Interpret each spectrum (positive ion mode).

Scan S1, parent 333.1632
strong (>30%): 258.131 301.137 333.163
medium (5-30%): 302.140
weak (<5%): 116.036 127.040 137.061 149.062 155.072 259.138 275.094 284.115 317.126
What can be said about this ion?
Mass differences fit CH4O to 301.137, C2H5NO2 to 258.131. Formula candidates: C18H25N2O2S+ 0.10. Observed at 1.3 min.

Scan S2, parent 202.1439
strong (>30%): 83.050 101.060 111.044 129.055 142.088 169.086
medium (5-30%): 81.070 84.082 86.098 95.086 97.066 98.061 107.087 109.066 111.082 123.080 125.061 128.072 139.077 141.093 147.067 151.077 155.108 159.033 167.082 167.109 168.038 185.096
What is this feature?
Ion C10H20NO3+, likely [M+NH4]+ of C10H16O3; structure open. Observed at 1.3 min.

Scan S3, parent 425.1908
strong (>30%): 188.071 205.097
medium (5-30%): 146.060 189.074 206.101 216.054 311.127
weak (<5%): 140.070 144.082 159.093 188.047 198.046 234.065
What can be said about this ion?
Unknown. Observed at 1.1 min.

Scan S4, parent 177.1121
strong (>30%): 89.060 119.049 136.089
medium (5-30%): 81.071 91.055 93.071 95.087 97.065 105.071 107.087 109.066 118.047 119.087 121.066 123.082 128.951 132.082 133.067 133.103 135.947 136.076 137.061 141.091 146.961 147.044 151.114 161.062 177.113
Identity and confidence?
Best ion formula, uncertain: C8H17O4+. Much of the strong signal is not assigned to this ion. Observed at 1.1 min.

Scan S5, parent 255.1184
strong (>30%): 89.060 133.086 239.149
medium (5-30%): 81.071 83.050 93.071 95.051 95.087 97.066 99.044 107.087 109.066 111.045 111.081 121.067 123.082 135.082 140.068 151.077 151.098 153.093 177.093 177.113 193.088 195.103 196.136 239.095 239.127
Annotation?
Small ions: 111.081 C7H11O+, 99.044 C5H7O2+, 89.060 C4H9O2+. Often a marker: 89.060 (polyethylene glycol unit); isomers are possible. Observed at 1.2 min.

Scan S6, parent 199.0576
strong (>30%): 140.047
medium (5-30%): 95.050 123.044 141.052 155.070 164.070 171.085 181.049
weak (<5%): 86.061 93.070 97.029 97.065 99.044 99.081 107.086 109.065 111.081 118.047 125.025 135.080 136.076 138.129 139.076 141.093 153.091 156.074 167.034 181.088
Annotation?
Best ion formula, uncertain: C7H12NaO5+. The call may need more than this one scan. (p = 0.70). Observed at 1.0 min.
Peak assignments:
95.050 C6H7O+
123.044 C7H7O2+ (loss of H5NaO3)
140.047 C7H8O3+•

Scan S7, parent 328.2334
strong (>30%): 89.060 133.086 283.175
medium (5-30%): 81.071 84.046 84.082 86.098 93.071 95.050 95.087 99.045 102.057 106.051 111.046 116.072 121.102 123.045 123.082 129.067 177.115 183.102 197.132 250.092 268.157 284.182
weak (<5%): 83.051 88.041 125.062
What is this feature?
Best ion formula, uncertain: C14H34NO7+. A better scan would help confirm this. (p = 0.85). Observed at 1.2 min.
Peak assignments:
89.060 C4H9O2+
95.050 C6H7O+
95.087 C7H11+
121.102 C9H13+
123.045 C7H7O2+
123.082 C8H11O+
177.115 C11H15NO+•
283.175 C12H27O7+ (loss of C2H7N)

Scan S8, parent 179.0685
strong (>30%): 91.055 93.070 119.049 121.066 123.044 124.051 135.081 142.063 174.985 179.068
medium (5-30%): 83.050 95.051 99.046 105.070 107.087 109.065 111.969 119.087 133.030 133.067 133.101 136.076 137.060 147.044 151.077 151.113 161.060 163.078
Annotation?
Small ions: 135.081 C9H11O+, 124.051 C5H6N3O+, 123.044 C7H7O2+, 109.065 C7H9O+, 93.070 C7H9+. Observed at 1.3 min.

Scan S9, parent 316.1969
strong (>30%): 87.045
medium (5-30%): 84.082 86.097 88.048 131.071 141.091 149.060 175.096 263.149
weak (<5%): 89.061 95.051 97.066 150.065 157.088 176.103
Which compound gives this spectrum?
Best ion formula, uncertain: C12H30NO8+. This ion alone may not settle the call. (p = 0.78). Observed at 1.2 min.
Peak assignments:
86.097 C5H12N+
87.045 C4H7O2+
131.071 C6H11O3+
141.091 C8H13O2+
149.060 C9H9O2+
263.149 C12H23O6+ (loss of 2 H2O + NH3)

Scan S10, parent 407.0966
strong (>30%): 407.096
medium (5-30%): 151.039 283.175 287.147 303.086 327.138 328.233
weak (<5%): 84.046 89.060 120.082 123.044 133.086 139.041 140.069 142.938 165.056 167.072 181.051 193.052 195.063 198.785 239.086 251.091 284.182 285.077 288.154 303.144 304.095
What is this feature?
Small ions: 123.044 C7H7O2+, 89.060 C4H9O2+. Often a marker: 89.060 (polyethylene glycol unit); isomers are possible. Observed at 1.2 min.

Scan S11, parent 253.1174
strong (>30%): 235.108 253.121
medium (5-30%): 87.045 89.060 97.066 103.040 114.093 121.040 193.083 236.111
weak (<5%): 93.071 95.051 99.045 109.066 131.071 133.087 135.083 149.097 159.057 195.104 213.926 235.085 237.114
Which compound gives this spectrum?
Mass differences fit H2O to 235.108. Formula candidates: C12H17N2O4+ 0.83. Top candidate: [M+H]+ of C12H16N2O4. Assuming C12H17N2O4+: main product ions: 235.108 C12H15N2O3+, 121.040 C6H5N2O+, 89.060 C4H9O2+, 87.045 C4H7O2+. Observed at 1.3 min.

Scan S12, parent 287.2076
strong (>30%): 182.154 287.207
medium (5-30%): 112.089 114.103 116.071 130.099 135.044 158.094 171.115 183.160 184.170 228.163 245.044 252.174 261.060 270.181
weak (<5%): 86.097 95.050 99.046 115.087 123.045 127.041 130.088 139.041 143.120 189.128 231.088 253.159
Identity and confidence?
Best ion formula, uncertain: C13H27N4O3+. (p = 0.57). Observed at 1.2 min.
Peak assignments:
86.097 C5H12N+
95.050 C6H7O+
114.103 C5H12N3+
115.087 C5H11N2O+
116.071 C5H10NO2+
135.044 C8H7O2+
182.154 C11H20NO+
184.170 C11H22NO+
270.181 C13H24N3O3+ (loss of NH3)
287.207 C13H27N4O3+ precursor

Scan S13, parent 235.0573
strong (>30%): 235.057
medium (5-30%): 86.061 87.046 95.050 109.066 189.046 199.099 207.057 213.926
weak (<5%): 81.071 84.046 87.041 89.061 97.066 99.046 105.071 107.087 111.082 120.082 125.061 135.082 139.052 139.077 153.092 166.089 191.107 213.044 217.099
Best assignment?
Small ions: 95.050 C6H7O+. Observed at 1.0 min.

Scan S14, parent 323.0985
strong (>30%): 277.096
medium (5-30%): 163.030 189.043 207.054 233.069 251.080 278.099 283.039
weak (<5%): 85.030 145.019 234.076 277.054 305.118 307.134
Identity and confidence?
Likely metal adduct ion. (p = 0.51). Observed at 1.0 min.

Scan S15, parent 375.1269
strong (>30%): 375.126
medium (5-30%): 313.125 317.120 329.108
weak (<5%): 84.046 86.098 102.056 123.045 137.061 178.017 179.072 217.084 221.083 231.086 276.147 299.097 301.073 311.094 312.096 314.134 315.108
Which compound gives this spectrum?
Best ion formula, uncertain: C14H24NaO10+. This ion alone may not settle the call. (p = 0.68). Observed at 1.2 min.
Peak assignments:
231.086 C10H15O6+
299.097 C10H19O10+ (loss of C4H5Na)
313.125 C13H22NaO7+ (loss of CH2O3)
315.108 C14H19O8+ (loss of H5NaO2)
317.120 C12H22NaO8+ (loss of C2H2O2)
375.126 C14H24NaO10+ precursor

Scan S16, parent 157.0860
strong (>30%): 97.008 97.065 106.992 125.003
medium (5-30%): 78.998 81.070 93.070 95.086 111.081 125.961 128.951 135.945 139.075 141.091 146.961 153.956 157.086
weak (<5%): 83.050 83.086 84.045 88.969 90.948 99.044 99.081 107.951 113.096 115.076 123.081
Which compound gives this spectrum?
Ion C8H13O3+, likely [M+H]+ of C8H12O3; structure open. Much of the strong signal is not assigned to this ion. Observed at 1.3 min.

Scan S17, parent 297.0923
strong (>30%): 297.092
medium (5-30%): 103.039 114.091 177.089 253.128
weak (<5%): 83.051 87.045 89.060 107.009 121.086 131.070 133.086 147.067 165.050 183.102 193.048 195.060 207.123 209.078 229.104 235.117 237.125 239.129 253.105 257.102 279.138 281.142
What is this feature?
Mass differences fit C5H8O4 to 165.050. Small ions: 131.070 C6H11O3+, 114.091 C6H12NO+, 103.039 C4H7O3+, 89.060 C4H9O2+, 87.045 C4H7O2+. Often a marker: 89.060 (polyethylene glycol unit); isomers are possible. Observed at 1.1 min.

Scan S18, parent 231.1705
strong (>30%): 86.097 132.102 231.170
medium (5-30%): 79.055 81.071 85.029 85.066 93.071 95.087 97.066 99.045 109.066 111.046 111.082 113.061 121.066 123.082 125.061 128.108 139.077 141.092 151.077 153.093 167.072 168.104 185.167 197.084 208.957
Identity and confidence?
Best ion formula, uncertain: C11H23N2O3+. A better scan would help confirm this. Observed at 1.2 min.

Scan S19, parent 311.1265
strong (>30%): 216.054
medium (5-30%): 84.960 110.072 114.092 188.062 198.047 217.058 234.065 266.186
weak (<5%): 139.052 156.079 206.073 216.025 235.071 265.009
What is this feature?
Small ions: 114.092 C6H12NO+, 110.072 C5H8N3+. Observed at 1.1 min.

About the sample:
Source given for the study: environmental samples
Instrument: Q Exactive
Preparation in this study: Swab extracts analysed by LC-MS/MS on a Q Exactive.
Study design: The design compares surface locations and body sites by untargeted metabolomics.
Sample metadata: material: car surface swab; area: passenger
Dataset: MS Human habitat Group 3
Accession: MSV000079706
